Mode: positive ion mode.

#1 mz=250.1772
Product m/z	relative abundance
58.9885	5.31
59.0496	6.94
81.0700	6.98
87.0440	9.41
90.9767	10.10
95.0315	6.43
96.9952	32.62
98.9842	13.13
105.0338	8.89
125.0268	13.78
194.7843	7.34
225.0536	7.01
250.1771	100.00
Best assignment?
Ion formula probably C13H25NNaO2+. Another ion of the same compound would help confirm this. Retention time: 5.9 min.

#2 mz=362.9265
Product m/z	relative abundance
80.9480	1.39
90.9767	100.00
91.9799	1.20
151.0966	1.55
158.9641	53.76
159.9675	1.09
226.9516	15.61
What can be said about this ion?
Reads as salt cluster ion (C5H5O10Na6+). Confidence 0.94. Retention time: 5.9 min.

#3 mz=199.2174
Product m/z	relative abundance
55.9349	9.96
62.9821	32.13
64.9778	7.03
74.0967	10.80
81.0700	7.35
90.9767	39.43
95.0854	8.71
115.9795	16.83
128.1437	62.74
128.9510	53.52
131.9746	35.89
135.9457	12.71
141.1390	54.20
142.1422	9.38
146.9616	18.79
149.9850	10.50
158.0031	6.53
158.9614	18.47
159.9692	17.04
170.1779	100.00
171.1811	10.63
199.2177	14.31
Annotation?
Tentative formulas, best first: C12H27N2+, score 0.13. Small ions: 141.1390 C8H17N2+, 128.1437 C8H18N+, 74.0967 C4H12N+. Retention time: 5.9 min.

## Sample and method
Acquired on: Q Exactive
Study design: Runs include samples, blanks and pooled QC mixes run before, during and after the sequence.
Title: Laboratory UC Berkeley Metabolomics
